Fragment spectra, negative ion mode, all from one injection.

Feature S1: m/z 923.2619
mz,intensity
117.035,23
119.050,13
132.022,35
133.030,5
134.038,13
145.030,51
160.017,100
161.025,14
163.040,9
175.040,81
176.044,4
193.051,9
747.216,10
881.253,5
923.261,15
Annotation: Tentatively COc1cc(C=CC(=O)OCC2OC(COC(=O)C=Cc3ccc(O)cc3)(OC3OC(COC(C)=O)C(O)C(O)C3OC(C)=O)C(OC(=O)C=Cc3ccc(O)c(OC)c3)C2O)ccc1O or a related isomer (C45H48O21, [M-H]-). CE 27.5.
Peak formulas, by exact mass: m/z 117.035 C8H5O-; m/z 119.050 C8H7O-; m/z 133.030 C8H5O2-; m/z 134.038 C8H6O2-•; m/z 145.030 C9H5O2-; m/z 161.025 C9H5O3-; m/z 163.040 C9H7O3-; m/z 175.040 C10H7O3-; m/z 193.051 C10H9O4-; m/z 747.216 C35H39O18-; m/z 881.253 C43H45O20-; m/z 923.261 C45H47O21- precursor

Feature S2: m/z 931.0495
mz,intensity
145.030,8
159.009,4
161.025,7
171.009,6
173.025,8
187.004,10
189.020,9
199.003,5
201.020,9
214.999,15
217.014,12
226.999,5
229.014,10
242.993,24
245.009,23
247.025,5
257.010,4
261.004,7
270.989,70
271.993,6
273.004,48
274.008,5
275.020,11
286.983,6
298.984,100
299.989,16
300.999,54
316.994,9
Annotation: Ion C41H23O26-, likely [M-H]- of C41H24O26; structure open. CE 27.5.
Peak formulas, by exact mass: m/z 145.030 C9H5O2-; m/z 161.025 C9H5O3-; m/z 247.025 C12H7O6-; m/z 275.020 C13H7O7-

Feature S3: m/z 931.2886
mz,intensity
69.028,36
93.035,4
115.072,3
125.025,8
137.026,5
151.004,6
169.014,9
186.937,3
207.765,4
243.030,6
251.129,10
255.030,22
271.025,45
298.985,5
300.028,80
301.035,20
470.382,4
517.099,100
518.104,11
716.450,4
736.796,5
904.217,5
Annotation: Tentative composition C44H51O22-. CE 27.5.
Peak formulas, by exact mass: m/z 125.025 C6H5O3-; m/z 137.026 C7H5O3-; m/z 169.014 C7H5O5-; m/z 243.030 C13H7O5-; m/z 251.129 C14H19O4-; m/z 300.028 C15H8O7-•; m/z 301.035 C15H9O7-; m/z 517.099 C24H21O13-

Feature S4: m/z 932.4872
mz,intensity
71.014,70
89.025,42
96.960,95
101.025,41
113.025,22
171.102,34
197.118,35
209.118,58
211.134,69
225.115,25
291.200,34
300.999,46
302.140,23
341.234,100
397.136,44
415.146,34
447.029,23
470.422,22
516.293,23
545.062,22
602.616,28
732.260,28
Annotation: Fragments with one fitting formula: 171.102 C9H15O3-, 113.025 C5H5O3-, 101.025 C4H5O3-, 89.025 C3H5O3-, 71.014 C3H3O2-. CE 27.5.

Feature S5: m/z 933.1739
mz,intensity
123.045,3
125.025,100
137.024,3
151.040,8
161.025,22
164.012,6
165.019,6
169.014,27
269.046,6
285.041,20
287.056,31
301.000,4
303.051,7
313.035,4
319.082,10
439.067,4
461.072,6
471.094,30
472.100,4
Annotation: Ion C44H37O23-, likely [M-H]- of C44H38O23; structure open. CE 27.5.
Peak formulas, by exact mass: m/z 125.025 C6H5O3-; m/z 151.040 C8H7O3-; m/z 161.025 C9H5O3-; m/z 165.019 C8H5O4-; m/z 169.014 C7H5O5-; m/z 269.046 C15H9O5-; m/z 285.041 C15H9O6-; m/z 287.056 C15H11O6-; m/z 303.051 C15H11O7-; m/z 319.082 C16H15O7-; m/z 439.067 C22H15O10-; m/z 471.094 C23H19O11-

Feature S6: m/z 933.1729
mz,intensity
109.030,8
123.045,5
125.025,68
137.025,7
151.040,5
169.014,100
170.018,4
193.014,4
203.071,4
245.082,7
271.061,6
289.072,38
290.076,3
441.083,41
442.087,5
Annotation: Ion C44H37O23-, likely [M-H]- of C44H38O23; structure open. CE 27.5.
Peak formulas, by exact mass: m/z 109.030 C6H5O2-; m/z 123.045 C7H7O2-; m/z 125.025 C6H5O3-; m/z 137.025 C7H5O3-; m/z 151.040 C8H7O3-; m/z 169.014 C7H5O5-; m/z 193.014 C9H5O5-; m/z 203.071 C12H11O3-; m/z 245.082 C14H13O4-; m/z 271.061 C15H11O5-; m/z 289.072 C15H13O6-; m/z 441.083 C22H17O10-

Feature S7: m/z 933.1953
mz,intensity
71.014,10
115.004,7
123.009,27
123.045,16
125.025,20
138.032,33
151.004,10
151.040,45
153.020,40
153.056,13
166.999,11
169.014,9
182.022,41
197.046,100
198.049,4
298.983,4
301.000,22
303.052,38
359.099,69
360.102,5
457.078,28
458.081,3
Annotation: Fragments with one fitting formula: 153.056 C8H9O3-, 125.025 C6H5O3-, 123.045 C7H7O2-, 115.004 C4H3O4-, 71.014 C3H3O2-. CE 27.5.

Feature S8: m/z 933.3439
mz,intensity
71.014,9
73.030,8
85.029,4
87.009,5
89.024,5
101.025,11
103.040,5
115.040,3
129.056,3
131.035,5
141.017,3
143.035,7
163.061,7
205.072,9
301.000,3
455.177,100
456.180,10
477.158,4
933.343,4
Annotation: Fragments with one fitting formula: 163.061 C6H11O5-, 143.035 C6H7O4-, 131.035 C5H7O4-, 101.025 C4H5O3-, 87.009 C3H3O3-, 73.030 C3H5O2-, 71.014 C3H3O2-. CE 27.5.

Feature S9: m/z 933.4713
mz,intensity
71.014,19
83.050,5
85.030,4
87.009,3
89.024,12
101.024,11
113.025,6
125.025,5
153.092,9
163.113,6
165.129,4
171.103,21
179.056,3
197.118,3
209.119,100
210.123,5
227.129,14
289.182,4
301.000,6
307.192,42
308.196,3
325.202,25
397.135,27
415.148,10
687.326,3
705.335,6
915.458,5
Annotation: Ion C45H73O20-, likely [M-H]- of C45H74O20; structure open. CE 27.5.
Peak formulas, by exact mass: m/z 71.014 C3H3O2-; m/z 83.050 C5H7O-; m/z 89.024 C3H5O3-; m/z 101.024 C4H5O3-; m/z 113.025 C5H5O3-; m/z 125.025 C6H5O3-; m/z 153.092 C9H13O2-; m/z 163.113 C11H15O-; m/z 171.103 C9H15O3-; m/z 209.119 C12H17O3-; m/z 227.129 C12H19O4-; m/z 289.182 C18H25O3-; m/z 307.192 C18H27O4-; m/z 325.202 C18H29O5-; m/z 397.135 C15H25O12-; m/z 705.335 C33H53O16-

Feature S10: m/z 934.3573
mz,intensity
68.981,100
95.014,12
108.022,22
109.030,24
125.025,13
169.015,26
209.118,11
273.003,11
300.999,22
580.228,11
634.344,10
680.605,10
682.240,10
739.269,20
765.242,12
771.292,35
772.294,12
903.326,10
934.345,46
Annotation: Fragments with one fitting formula: 109.030 C6H5O2-, 95.014 C5H3O2-. CE 27.5.

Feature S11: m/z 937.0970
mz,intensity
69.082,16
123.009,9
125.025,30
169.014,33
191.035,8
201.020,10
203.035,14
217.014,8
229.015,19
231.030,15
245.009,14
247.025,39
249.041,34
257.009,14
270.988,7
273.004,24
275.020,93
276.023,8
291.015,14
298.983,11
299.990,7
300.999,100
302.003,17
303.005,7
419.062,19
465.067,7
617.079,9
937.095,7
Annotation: Tentatively Punicafolin, O=C(OC1OC2COC(=O)c3cc(O)c(O)c(O)c3-c3c(cc(O)c(O)c3O)C(=O)OC(C2OC(=O)c2cc(O)c(O)c(O)c2)C1OC(=O)c1cc(O)c(O)c(O)c1)c1cc(O)c(O)c(O)c1 or a related isomer (C41H30O26, [M-H]-). CE 27.5.
Peak formulas, by exact mass: m/z 125.025 C6H5O3-; m/z 169.014 C7H5O5-; m/z 191.035 C10H7O4-; m/z 203.035 C11H7O4-; m/z 231.030 C12H7O5-; m/z 247.025 C12H7O6-; m/z 249.041 C12H9O6-; m/z 275.020 C13H7O7-; m/z 291.015 C13H7O8-; m/z 419.062 C19H15O11-; m/z 617.079 C27H21O17-; m/z 937.095 C41H29O26- precursor

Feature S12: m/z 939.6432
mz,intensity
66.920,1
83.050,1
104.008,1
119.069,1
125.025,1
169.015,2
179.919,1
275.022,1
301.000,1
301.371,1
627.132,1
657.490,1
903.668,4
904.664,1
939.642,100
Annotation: Mass differences fit HCl to 903.668. Fragments with one fitting formula: 125.025 C6H5O3-, 83.050 C5H7O-. CE 27.5.

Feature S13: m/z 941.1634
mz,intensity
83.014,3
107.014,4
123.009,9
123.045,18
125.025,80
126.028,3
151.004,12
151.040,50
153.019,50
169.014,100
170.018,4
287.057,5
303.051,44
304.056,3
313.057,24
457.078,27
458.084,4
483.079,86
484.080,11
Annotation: Tentative composition C42H37O25-. CE 27.5.
Peak formulas, by exact mass: m/z 123.045 C7H7O2-; m/z 125.025 C6H5O3-; m/z 151.040 C8H7O3-; m/z 153.019 C7H5O4-; m/z 169.014 C7H5O5-; m/z 287.057 C15H11O6-; m/z 303.051 C15H11O7-; m/z 313.057 C13H13O9-; m/z 457.078 C22H17O11-; m/z 483.079 C20H19O14-

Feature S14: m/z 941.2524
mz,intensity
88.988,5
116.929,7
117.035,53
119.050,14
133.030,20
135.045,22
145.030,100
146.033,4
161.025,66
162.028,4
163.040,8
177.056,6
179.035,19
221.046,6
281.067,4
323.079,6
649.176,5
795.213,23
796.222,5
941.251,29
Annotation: Tentative composition C48H45O20-. CE 27.5.
Peak formulas, by exact mass: m/z 88.988 C2HO4-; m/z 117.035 C8H5O-; m/z 119.050 C8H7O-; m/z 133.030 C8H5O2-; m/z 135.045 C8H7O2-; m/z 145.030 C9H5O2-; m/z 161.025 C9H5O3-; m/z 163.040 C9H7O3-; m/z 177.056 C10H9O3-; m/z 179.035 C9H7O4-; m/z 221.046 C11H9O5-; m/z 941.251 C48H45O20- precursor

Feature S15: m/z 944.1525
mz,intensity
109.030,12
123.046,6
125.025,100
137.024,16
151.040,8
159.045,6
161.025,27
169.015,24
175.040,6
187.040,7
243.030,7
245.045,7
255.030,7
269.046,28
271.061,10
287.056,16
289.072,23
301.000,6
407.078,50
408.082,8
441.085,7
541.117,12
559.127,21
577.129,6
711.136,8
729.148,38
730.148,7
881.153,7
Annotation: Fragments with one fitting formula: 137.024 C7H5O3-, 125.025 C6H5O3-, 123.046 C7H7O2-, 109.030 C6H5O2-. CE 27.5.

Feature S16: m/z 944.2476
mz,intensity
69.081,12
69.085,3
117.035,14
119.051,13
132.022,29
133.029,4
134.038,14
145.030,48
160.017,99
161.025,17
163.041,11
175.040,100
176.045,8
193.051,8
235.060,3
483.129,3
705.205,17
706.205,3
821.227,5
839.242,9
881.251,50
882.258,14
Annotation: Tentative composition C43H46NO23-. CE 27.5.
Peak formulas, by exact mass: m/z 117.035 C8H5O-; m/z 119.051 C8H7O-; m/z 133.029 C8H5O2-; m/z 134.038 C8H6O2-•; m/z 145.030 C9H5O2-; m/z 161.025 C9H5O3-; m/z 163.041 C9H7O3-; m/z 175.040 C10H7O3-; m/z 193.051 C10H9O4-; m/z 705.205 C33H37O17-; m/z 839.242 C41H43O19-

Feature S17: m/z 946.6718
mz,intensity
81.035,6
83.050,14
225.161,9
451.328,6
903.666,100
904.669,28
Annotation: Mass differences fit HNCO to 903.666. Fragments with one fitting formula: 83.050 C5H7O-, 81.035 C5H5O-. CE 27.5.

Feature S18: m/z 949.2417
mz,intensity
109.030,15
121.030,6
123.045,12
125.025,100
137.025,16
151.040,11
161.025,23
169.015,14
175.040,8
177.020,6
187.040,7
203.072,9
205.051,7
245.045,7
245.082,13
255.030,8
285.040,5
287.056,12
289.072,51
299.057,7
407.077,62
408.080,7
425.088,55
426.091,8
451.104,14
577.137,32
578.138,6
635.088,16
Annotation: Fragments with one fitting formula: 125.025 C6H5O3-, 123.045 C7H7O2-, 109.030 C6H5O2-. CE 27.5.

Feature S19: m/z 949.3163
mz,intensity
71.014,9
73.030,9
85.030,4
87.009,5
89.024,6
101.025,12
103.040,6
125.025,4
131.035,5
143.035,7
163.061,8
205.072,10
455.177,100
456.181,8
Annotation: Fragments with one fitting formula: 163.061 C6H11O5-, 143.035 C6H7O4-, 103.040 C4H7O3-, 101.025 C4H5O3-, 89.024 C3H5O3-, 73.030 C3H5O2-, 71.014 C3H3O2-. CE 27.5.

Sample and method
Study organism: Persicaria chinensis
MS platform: Q Exactive
Project: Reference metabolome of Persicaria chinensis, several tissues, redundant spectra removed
